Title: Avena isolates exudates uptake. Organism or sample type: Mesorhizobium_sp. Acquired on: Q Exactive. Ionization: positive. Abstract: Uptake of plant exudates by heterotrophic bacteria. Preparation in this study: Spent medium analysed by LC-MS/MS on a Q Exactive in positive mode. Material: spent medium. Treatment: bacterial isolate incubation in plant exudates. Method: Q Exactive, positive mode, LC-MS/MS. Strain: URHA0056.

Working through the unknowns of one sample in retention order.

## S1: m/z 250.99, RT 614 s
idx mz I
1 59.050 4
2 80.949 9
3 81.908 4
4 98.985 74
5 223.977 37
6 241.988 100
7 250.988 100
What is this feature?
Likely inorganic or metal-containing ion.

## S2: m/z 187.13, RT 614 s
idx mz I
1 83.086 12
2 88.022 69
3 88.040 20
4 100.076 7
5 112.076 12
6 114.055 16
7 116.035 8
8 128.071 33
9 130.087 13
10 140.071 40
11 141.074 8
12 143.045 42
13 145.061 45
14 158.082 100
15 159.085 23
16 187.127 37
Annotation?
Formula: undetermined. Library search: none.

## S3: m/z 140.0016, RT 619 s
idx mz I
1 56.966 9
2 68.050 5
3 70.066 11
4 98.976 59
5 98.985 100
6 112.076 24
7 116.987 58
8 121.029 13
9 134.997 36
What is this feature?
Likely inorganic or metal-containing ion.

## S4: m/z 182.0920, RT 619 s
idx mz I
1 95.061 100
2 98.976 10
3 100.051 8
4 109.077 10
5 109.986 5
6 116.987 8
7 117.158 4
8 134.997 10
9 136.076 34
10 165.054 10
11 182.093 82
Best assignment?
By mass alone: 109.077 C6H9N2+, 95.061 C5H7N2+. Formula: undetermined. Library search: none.

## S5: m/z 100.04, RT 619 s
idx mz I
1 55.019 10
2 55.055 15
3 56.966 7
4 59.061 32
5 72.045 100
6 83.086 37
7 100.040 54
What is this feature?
By mass alone: 72.045 C3H6NO+, 55.019 C3H3O+. Formula: undetermined. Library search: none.

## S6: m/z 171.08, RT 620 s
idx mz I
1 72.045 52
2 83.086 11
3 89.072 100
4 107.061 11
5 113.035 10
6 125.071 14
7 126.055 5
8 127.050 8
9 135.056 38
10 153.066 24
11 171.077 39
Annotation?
By mass alone: 83.086 C6H11+. Formula: undetermined. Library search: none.

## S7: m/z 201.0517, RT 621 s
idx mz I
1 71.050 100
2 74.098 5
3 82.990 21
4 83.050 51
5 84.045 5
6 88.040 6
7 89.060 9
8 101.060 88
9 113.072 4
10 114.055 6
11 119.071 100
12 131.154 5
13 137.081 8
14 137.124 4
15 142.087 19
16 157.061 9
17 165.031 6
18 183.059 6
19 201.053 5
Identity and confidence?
By mass alone: 157.061 C6H9N2O3+, 119.071 C5H11O3+, 114.055 C5H8NO2+, 101.060 C5H9O2+, 89.060 C4H9O2+, 88.040 C3H6NO2+, 84.045 C4H6NO+, 83.050 C5H7O+, 71.050 C4H7O+. Formula: undetermined. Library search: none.

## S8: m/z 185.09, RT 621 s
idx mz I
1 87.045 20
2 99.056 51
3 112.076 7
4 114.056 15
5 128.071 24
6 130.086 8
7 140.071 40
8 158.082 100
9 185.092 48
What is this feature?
By mass alone: 87.045 C4H7O2+. Formula: undetermined. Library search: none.

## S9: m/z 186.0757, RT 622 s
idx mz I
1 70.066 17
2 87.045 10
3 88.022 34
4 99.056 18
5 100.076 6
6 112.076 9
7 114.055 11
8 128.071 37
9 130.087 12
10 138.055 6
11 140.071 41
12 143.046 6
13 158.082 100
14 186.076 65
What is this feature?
By mass alone: 143.046 C5H7N2O3+, 114.055 C5H8NO2+, 87.045 C4H7O2+, 70.066 C4H8N+. Formula: undetermined. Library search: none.

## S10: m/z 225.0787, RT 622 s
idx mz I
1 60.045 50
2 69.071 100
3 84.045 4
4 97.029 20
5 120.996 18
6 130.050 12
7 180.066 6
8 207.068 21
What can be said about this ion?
By mass alone: 69.071 C5H9+, 60.045 C2H6NO+. Formula: undetermined. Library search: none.

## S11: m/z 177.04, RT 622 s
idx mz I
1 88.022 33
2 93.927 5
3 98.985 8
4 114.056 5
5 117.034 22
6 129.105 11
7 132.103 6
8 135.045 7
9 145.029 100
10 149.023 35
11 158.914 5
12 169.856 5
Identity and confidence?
By mass alone: 114.056 C5H8NO2+. Formula: undetermined. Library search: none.

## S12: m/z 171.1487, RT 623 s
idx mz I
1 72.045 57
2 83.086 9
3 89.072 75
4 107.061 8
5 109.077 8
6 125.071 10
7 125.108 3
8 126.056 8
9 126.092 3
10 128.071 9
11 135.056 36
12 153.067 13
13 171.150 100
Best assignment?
By mass alone: 89.072 C3H9N2O+, 83.086 C6H11+, 72.045 C3H6NO+. Formula: undetermined. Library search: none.

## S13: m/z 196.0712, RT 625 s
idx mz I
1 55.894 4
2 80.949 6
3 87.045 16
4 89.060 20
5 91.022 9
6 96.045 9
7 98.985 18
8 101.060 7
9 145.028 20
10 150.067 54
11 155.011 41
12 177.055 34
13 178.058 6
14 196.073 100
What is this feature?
By mass alone: 89.060 C4H9O2+, 87.045 C4H7O2+. Formula: undetermined. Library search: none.

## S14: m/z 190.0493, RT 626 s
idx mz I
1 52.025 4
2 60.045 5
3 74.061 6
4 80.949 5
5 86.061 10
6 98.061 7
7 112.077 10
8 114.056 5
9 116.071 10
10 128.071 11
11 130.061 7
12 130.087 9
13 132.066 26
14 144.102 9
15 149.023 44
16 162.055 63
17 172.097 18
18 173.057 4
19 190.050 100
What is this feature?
By mass alone: 128.071 C6H10NO2+, 116.071 C5H10NO2+, 114.056 C5H8NO2+, 112.077 C6H10NO+, 98.061 C5H8NO+, 86.061 C4H8NO+, 60.045 C2H6NO+. Formula: undetermined. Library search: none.

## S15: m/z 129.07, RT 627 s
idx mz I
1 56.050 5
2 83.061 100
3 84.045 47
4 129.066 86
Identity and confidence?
Formula: undetermined. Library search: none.
